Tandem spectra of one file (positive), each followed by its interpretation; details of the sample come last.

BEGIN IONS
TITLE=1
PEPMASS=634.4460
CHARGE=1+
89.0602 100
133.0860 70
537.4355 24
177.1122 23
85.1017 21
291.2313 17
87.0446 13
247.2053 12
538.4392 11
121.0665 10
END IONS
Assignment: Small ions: 89.0602 C4H9O2+, 87.0446 C4H7O2+, 85.1017 C6H13+. Observed at 6.3 min.

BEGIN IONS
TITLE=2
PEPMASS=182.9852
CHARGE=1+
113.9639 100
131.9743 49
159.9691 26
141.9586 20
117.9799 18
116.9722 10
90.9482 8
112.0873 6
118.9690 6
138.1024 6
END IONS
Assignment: Likely inorganic or metal-containing ion. (p = 0.80). Observed at 6.4 min.

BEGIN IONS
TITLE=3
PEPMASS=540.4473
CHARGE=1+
89.0602 100
133.0860 58
85.1018 21 C6H13+
177.1121 18
523.4224 11 C28H59O8+
327.2009 9 C14H31O8+
117.0912 8 C6H13O2+
524.4230 7
87.0455 7
97.1017 7 C7H13+
END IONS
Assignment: Tentatively CCCCCCCCCCCCCCOCCOCCOCCOCCOCCOCCOCCO or a related isomer (C28H58O8, [M+NH4]+). (p = 0.52). Observed at 6.1 min.
Candidates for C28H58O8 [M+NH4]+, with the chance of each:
  CCCCCCCCCCCCCCOCCOCCOCCOCCOCCOCCOCCO: 52%
  not listed: 48%

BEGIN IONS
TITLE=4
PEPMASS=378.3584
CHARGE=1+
89.0602 100
151.0965 77 C6H15O4+
133.0861 29
85.1018 19 C6H13+
361.3308 13 C21H45O4+
107.0716 7
END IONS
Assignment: Tentatively 2-[2-(2-pentadecoxyethoxy)ethoxy]ethanol, CCCCCCCCCCCCCCCOCCOCCOCCO or a related isomer (C21H44O4, [M+NH4]+). Class: Organooxygen compounds. (p = 0.66). Observed at 6.2 min.
Candidates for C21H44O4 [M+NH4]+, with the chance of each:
  2-[2-(2-pentadecoxyethoxy)ethoxy]ethanol, CCCCCCCCCCCCCCCOCCOCCOCCO: 66%
  not listed: 34%

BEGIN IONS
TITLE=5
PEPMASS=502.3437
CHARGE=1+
89.0602 100 C4H9O2+
405.3572 59 C23H49O5+
133.0860 57
195.1226 34 C8H19O5+
406.3604 20
121.0649 18 C8H9O+
85.1017 18 C6H13+
359.2139 18
177.1121 15 C8H17O4+
165.0909 13 C10H13O2+
END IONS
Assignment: Ion formula probably C23H52NO8S+. This scan alone may not settle the call. (p = 0.55). Observed at 6.2 min.
Candidates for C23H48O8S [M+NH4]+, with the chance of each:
  CCCCCCCCCCCCCCCOCCOCCOCCOCCOS(=O)(=O)O: 34%
  not listed: 66%

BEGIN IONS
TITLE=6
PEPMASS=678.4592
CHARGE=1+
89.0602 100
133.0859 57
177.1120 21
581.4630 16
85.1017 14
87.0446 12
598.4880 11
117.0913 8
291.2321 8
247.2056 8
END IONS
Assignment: Small ions: 117.0913 C6H13O2+, 89.0602 C4H9O2+, 87.0446 C4H7O2+, 85.1017 C6H13+. Observed at 6.3 min.

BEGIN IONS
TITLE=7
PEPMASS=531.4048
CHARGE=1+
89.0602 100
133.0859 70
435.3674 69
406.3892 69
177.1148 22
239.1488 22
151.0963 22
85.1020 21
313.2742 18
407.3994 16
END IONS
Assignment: Small ions: 89.0602 C4H9O2+, 85.1020 C6H13+. Observed at 6.1 min.

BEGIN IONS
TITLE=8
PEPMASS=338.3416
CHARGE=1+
338.3415 100 C22H44NO+ precursor
83.0870 56
97.1016 53 C7H13+
321.3145 40 C22H41O+
95.0860 38 C7H11+
135.1185 35
303.3039 31 C22H39+
81.0705 30 C6H9+
111.1173 29 C8H15+
109.1015 28 C8H13+
END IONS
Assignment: Ion formula C22H44NO+; adduct and structure open. Class: Fatty Acyls. (p = 1.00). Observed at 6.2 min.

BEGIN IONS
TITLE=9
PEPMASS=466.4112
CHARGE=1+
89.0602 100
133.0861 54
239.1486 21 C10H23O6+
449.3843 19 C25H53O6+
85.1018 16 C6H13+
177.1146 13
450.3863 7
151.0983 5
97.1027 5
87.0455 4
END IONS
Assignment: Tentatively CCCCCCCCCCCCCCCOCCOCCOCCOCCOCCO or a related isomer (C25H52O6, [M+NH4]+). (p = 0.54). Observed at 6.3 min.
Candidates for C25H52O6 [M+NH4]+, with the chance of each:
  CCCCCCCCCCCCCCCOCCOCCOCCOCCOCCO: 54%
  not listed: 46%

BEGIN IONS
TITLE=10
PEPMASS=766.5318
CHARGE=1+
89.0603 100 C4H9O2+
133.0860 70
87.0446 37 C4H7O2+
291.2328 21 C19H31O2+
177.1123 19 C8H17O4+
247.2056 17 C17H27O+
85.1026 16
117.0912 16 C6H13O2+
85.0765 14
131.0706 13 C6H11O3+
END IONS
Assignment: Tentatively CCCCCCCCCc1ccc(OCCOCCOCCOCCOCCOCCOCCOCCOCCOCCOCCOCCO)cc1 or a related isomer (C39H72O13, [M+NH4]+). (p = 0.52). Observed at 6.1 min.
Candidates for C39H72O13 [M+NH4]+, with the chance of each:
  CCCCCCCCCc1ccc(OCCOCCOCCOCCOCCOCCOCCOCCOCCOCCOCCOCCO)cc1: 33%
  CCCCCCC(C)(C)c1ccc(OCCOCCOCCOCCOCCOCCOCCOCCOCCOCCOCCOCCO)cc1: 4%
  not listed: 63%

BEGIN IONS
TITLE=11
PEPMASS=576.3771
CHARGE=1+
89.0602 100 C4H9O2+
479.3937 63 C26H55O7+
133.0860 59
480.3969 21
177.1121 20 C8H17O4+
283.1750 19 C12H27O7+
85.1017 18 C6H13+
285.2786 9 C18H37O2+
496.4205 8
97.1016 5 C7H13+
END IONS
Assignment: Tentatively CCCCCCCCCCCCCCOCCOCCOCCOCCOCCOCCOS(=O)(=O)O or a related isomer (C26H54O10S, [M+NH4]+). (p = 0.54). Observed at 6.0 min.
Candidates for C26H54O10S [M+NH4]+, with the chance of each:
  CCCCCCCCCCCCCCOCCOCCOCCOCCOCCOCCOS(=O)(=O)O: 54%
  not listed: 46%

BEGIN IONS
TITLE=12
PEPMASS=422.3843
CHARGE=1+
89.0602 100
133.0860 50
195.1227 36 C8H19O5+
405.3571 30 C23H49O5+
180.9896 25
85.1026 17
406.3683 12
177.1147 12
87.0456 9
107.0719 8
END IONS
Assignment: Tentatively 2-[2-[2-(2-pentadecoxyethoxy)ethoxy]ethoxy]ethanol, CCCCCCCCCCCCCCCOCCOCCOCCOCCO or a related isomer (C23H48O5, [M+NH4]+). (p = 0.52). Observed at 6.2 min.
Candidates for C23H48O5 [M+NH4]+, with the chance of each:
  2-[2-[2-(2-pentadecoxyethoxy)ethoxy]ethoxy]ethanol, CCCCCCCCCCCCCCCOCCOCCOCCOCCO: 52%
  not listed: 48%

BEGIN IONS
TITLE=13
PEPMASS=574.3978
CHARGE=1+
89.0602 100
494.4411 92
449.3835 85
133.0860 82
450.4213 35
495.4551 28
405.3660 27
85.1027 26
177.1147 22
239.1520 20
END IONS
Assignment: Precursor loses SO3 to 494.4411. Small ions: 89.0602 C4H9O2+. Observed at 6.3 min.

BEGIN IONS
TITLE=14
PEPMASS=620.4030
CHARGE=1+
89.0602 100 C4H9O2+
133.0860 65
523.4201 46 C28H59O8+
177.1121 20 C8H17O4+
524.4237 18
540.4474 17
85.1018 16 C6H13+
327.2010 13
285.2786 10 C18H37O2+
457.3495 9
END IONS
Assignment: [M+NH4]+ of C28H58O11S; probably CCCCCCCCCCCCCCOCCOCCOCCOCCOCCOCCOCCOS(=O)(=O)O or a near isomer. Class: Organic sulfuric acids and derivatives. (p = 0.71). Observed at 6.0 min.
Candidates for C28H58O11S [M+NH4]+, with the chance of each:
  CCCCCCCCCCCCCCOCCOCCOCCOCCOCCOCCOCCOS(=O)(=O)O: 71%
  not listed: 29%

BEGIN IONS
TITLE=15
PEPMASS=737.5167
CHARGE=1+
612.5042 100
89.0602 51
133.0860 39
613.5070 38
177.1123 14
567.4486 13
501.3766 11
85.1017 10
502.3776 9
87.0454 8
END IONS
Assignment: Small ions: 89.0602 C4H9O2+, 85.1017 C6H13+. Observed at 6.1 min.

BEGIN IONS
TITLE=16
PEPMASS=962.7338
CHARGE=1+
173.1536 100 C10H21O2+
115.1120 67 C7H15O+
117.0912 50 C6H13O2+
87.0446 27 C4H7O2+
89.0602 23 C4H9O2+
101.0964 13 C6H13O+
133.0860 12
174.1571 10
447.3470 9 C28H47O4+
175.1355 9
END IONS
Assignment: Ion formula probably C49H104NO16+. (p = 0.50). Observed at 6.0 min.
Candidates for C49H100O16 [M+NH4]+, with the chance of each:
  CCCCOCC(C)OCC(C)OCC(C)OCC(C)OCC(C)OCC(C)OCC(C)OCC(C)OCC(C)OCC(C)OCC(C)OCC(C)OCC(C)OCC(C)OCC(C)O (in silico): 13%
  not listed: 87%

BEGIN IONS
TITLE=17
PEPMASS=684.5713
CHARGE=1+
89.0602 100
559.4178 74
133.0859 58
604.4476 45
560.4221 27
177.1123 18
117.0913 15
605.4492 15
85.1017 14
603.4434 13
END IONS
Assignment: Small ions: 89.0602 C4H9O2+, 85.1017 C6H13+. Observed at 6.3 min.

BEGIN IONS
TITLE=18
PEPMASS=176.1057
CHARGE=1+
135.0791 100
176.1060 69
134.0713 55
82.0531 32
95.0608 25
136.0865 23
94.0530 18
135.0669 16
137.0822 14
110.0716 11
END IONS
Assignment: Ion formula probably C11H14NO+. This scan alone may not settle the call. Observed at 6.1 min.

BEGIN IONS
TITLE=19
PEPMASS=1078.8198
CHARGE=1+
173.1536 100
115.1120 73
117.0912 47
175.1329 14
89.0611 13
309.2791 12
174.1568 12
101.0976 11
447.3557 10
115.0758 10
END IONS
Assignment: Small ions: 115.1120 C7H15O+, 115.0758 C6H11O2+. Observed at 6.2 min.

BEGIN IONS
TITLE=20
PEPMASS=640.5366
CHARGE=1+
89.0602 100
133.0860 56
515.3917 30
560.4212 29
177.1120 24
85.1017 18 C6H13+
516.3943 12
87.0446 11 C4H7O2+
559.4198 8
117.0914 7 C6H13O2+
END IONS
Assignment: Likely formula C34H70O9 ([M+NH4]+, ion C34H74NO9+). (p = 0.75). Observed at 6.3 min.
Candidates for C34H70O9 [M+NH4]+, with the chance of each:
  CCCCCCCCCCCCCCCCCCOCCOCCOCCOCCOCCOCCOCCOCCO: 29%
  CCCCCCCCCCCCCCCOCC(C)OCC(C)OCC(C)OCCOCCOCCOCCOCCO: 7%
  CCCCCCCCCCCCCCCCOCC(C)OCC(C)OCCOCCOCCOCCOCCOCCO: 4%
  not listed: 60%

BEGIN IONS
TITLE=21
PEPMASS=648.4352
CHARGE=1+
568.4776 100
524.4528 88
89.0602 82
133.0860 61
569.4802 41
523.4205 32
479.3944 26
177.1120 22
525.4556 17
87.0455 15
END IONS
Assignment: Precursor loses SO3 to 568.4776. Small ions: 89.0602 C4H9O2+. Observed at 6.1 min.

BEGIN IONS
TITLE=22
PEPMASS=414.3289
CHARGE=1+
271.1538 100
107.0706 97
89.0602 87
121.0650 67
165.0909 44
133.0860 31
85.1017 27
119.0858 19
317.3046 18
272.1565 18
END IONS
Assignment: Small ions: 119.0858 C9H11+, 107.0706 C4H11O3+, 89.0602 C4H9O2+, 85.1017 C6H13+. Observed at 6.1 min.

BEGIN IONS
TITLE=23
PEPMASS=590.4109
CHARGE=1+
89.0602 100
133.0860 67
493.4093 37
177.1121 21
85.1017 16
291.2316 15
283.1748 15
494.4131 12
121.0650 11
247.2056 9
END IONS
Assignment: Small ions: 89.0602 C4H9O2+, 85.1017 C6H13+. Observed at 6.3 min.

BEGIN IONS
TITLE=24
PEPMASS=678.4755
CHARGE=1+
89.0602 100 C4H9O2+
133.0860 65
291.2315 24 C19H31O2+
87.0446 22 C4H7O2+
85.1017 20 C6H13+
177.1147 20 C11H15NO+•
247.2061 15 C17H27O+
121.0664 12
117.0913 9 C6H13O2+
85.0775 7
END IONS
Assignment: Tentatively CCCCCCCCCc1ccc(OCCOCCOCCOCCOCCOCCOCCOCCOCCOCCO)cc1 or a related isomer (C35H64O11, [M+NH4]+). (p = 0.52). Observed at 6.4 min.
Candidates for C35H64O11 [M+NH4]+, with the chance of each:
  CCCCCCCCCc1ccc(OCCOCCOCCOCCOCCOCCOCCOCCOCCOCCO)cc1: 17%
  CCCCCCC(C)(C)c1ccc(OCCOCCOCCOCCOCCOCCOCCOCCOCCOCCO)cc1: 14%
  CC(C)CC(C)CC(C)c1ccc(OCCOCCOCCOCCOCCOCCOCCOCCOCCOCCO)cc1: 6%
  not listed: 63%

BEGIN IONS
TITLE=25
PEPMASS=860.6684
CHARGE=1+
89.0602 100 C4H9O2+
133.0861 54
117.0913 26 C6H13O2+
87.0447 22 C4H7O2+
177.1121 20 C8H17O4+
735.5214 16
85.1017 15 C6H13+
115.0769 11
736.5281 9
97.1017 8 C7H13+
END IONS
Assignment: Tentatively CCCCCCCCCCCCCCCCCCOCCOCCOCCOCCOCCOCCOCCOCCOCCOCCOCCOCCOCCO or a related isomer (C44H90O14, [M+NH4]+). (p = 0.58). Observed at 6.3 min.
Candidates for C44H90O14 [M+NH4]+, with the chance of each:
  CCCCCCCCCCCCCCCCCCOCCOCCOCCOCCOCCOCCOCCOCCOCCOCCOCCOCCOCCO: 58%
  not listed: 42%

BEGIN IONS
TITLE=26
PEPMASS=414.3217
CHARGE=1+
271.1535 100 C14H23O5+
121.0649 89 C8H9O+
89.0602 74
165.0933 47
133.0860 37
85.1018 29 C6H13+
119.0874 23
272.1621 20
397.3024 14
209.1197 12
END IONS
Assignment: Likely formula C23H40O5 ([M+NH4]+, ion C23H44NO5+). (p = 0.99). Observed at 6.4 min.
Candidates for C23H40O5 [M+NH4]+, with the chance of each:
  CCCCCCC(C)(C)c1ccc(OCCOCCOCCOCCO)cc1: 30%
  not listed: 70%

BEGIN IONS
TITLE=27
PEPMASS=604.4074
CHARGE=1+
524.4519 100
89.0602 63 C4H9O2+
479.3940 51 C26H55O7+
480.4291 50
133.0860 45
525.4549 37
435.3679 21 C24H51O6+
177.1123 17 C8H17O4+
283.1747 13
481.4314 12
END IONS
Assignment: Ion formula probably C28H62NO10S+. The call may need more than this one scan. (p = 0.54). Observed at 6.0 min.
Candidates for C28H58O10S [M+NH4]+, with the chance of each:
  CCCCCCCCCCCCCCCCOCCOCCOCCOCCOCCOCCOS(=O)(=O)O: 30%
  not listed: 70%

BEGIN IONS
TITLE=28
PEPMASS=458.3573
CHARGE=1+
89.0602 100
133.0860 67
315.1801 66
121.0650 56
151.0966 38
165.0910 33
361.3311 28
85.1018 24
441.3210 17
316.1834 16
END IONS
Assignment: Small ions: 89.0602 C4H9O2+, 85.1018 C6H13+. Observed at 6.2 min.

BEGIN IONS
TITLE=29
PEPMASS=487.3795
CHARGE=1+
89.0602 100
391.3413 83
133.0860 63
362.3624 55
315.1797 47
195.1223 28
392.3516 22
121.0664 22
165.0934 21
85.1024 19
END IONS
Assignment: Small ions: 89.0602 C4H9O2+. Observed at 6.1 min.

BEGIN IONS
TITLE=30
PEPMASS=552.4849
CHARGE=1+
89.0603 100
133.0860 53
85.1017 18 C6H13+
87.0446 17 C4H7O2+
177.1147 15
427.3389 13
283.1798 8
537.4455 8
83.0867 8
472.3733 7
END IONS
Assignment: Tentatively CCCCCCCCCCCCCCCCCCOCCOCCOCCOCCOCCOCCO or a related isomer (C30H62O7, [M+NH4]+). (p = 0.69). Observed at 6.3 min.
Candidates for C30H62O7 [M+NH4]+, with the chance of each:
  CCCCCCCCCCCCCCCCCCOCCOCCOCCOCCOCCOCCO: 69%
  not listed: 31%

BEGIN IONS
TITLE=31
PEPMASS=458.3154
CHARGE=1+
89.0602 100 C4H9O2+
151.0965 71 C6H15O4+
361.3308 50 C21H45O4+
133.0860 44
315.1799 31
121.0650 24 C8H9O+
85.1017 18 C6H13+
165.0909 17 C10H13O2+
362.3343 15
441.3204 9
END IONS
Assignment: Tentatively 2-[2-(2-pentadecoxyethoxy)ethoxy]ethyl hydrogen sulfate, CCCCCCCCCCCCCCCOCCOCCOCCOS(=O)(=O)O or a related isomer (C21H44O7S, [M+NH4]+). Class: Organic sulfuric acids and derivatives. (p = 0.68). Observed at 6.2 min.
Candidates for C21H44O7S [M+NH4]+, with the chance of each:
  2-[2-(2-pentadecoxyethoxy)ethoxy]ethyl hydrogen sulfate, CCCCCCCCCCCCCCCOCCOCCOCCOS(=O)(=O)O: 68%
  not listed: 32%

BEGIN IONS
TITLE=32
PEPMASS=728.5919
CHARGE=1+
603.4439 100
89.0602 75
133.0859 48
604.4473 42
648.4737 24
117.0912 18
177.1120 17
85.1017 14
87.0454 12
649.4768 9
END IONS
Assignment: Likely formula C38H78O11 ([M+NH4]+, ion C38H82NO11+). Observed at 6.3 min.

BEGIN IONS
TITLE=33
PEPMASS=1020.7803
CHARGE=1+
173.1536 100 C10H21O2+
115.1120 65 C7H15O+
117.0913 44 C6H13O2+
174.1595 14
101.0966 11 C6H13O+
175.1333 10 C9H19O3+
231.1997 10 C16H25N+•
115.0770 9
447.3470 8 C28H47O4+
233.1790 5
END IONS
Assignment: Ion formula probably C52H110NO17+. (p = 0.64). Observed at 6.1 min.
Candidates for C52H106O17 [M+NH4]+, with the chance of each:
  CCCCOCC(C)OCC(C)OCC(C)OCC(C)OCC(C)OCC(C)OCC(C)OCC(C)OCC(C)OCC(C)OCC(C)OCC(C)OCC(C)OCC(C)OCC(C)OCC(C)O: 48%
  not listed: 52%

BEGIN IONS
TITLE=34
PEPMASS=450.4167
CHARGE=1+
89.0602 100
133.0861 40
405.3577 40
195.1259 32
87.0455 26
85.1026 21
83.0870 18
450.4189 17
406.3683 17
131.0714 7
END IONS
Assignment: Precursor loses C2H7N to 405.3577. Small ions: 131.0714 C6H11O3+, 89.0602 C4H9O2+. Observed at 6.2 min.

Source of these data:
Source given for the study: environmental samples
Instrument: Q Exactive
Study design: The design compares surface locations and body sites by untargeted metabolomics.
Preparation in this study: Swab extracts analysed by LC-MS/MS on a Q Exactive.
Material: car surface swab
Area: back
Dataset: MS Human habitat Group 3
